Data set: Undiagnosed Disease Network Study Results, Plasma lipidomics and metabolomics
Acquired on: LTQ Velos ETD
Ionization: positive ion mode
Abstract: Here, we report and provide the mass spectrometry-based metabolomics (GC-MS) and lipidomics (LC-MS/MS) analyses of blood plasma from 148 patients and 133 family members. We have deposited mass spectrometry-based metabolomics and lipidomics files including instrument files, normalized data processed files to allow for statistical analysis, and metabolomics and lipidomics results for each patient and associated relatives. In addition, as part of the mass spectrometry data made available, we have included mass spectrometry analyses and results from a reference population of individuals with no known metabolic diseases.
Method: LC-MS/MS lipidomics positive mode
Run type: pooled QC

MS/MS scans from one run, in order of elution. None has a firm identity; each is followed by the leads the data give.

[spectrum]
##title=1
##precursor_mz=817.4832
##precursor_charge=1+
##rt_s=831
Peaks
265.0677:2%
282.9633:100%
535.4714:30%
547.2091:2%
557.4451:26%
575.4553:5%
Best ion formula, uncertain: C40H75NaO13P+. This scan alone may not settle the call. Estimated probability 0.70.
Peak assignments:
- 575.4553 C34H65NaO3P+

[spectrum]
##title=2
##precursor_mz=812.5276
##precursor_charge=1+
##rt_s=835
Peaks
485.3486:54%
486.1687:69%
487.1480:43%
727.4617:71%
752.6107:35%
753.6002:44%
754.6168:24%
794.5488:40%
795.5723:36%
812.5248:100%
Best ion formula, uncertain: C40H79NO13P+. This ion alone may not settle the call.

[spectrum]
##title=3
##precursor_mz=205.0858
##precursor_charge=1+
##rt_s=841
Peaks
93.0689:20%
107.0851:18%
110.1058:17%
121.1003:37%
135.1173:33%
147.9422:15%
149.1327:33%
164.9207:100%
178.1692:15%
Composition C12H13O3+; not identified further. This scan alone may not settle the call.

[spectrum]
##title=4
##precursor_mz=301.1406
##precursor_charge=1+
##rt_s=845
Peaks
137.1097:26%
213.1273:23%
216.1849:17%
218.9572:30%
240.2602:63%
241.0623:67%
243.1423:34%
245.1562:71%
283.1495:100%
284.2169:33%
Composition C16H22NaO4+; not identified further. This ion alone may not settle the call. Much of the strong signal is not assigned to this ion.

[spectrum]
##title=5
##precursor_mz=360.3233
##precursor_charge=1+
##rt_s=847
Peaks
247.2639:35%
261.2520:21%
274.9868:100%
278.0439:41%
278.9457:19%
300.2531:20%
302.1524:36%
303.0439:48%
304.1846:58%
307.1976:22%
Composition C22H43NNaO+; not identified further. This ion alone may not settle the call. Much of the strong signal is not assigned to this ion.

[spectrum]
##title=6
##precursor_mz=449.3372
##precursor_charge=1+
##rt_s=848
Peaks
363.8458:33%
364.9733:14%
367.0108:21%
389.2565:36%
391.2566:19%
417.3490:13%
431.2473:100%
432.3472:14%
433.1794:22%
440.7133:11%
Best ion formula, uncertain: C26H45N2O4+. This scan alone may not settle the call. Much of the strong signal is not assigned to this ion.

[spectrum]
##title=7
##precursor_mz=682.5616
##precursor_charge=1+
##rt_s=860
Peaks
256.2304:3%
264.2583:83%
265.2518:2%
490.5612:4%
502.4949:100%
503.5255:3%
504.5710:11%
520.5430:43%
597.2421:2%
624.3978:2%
Best ion formula, uncertain: C40H76NO7+. This scan alone may not settle the call.

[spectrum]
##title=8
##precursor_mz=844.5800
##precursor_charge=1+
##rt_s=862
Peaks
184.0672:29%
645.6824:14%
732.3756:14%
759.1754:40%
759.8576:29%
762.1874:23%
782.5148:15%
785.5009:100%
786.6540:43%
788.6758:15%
Best ion formula, uncertain: C49H83NO8P+. This scan alone may not settle the call. Much of the strong signal is not assigned to this ion.
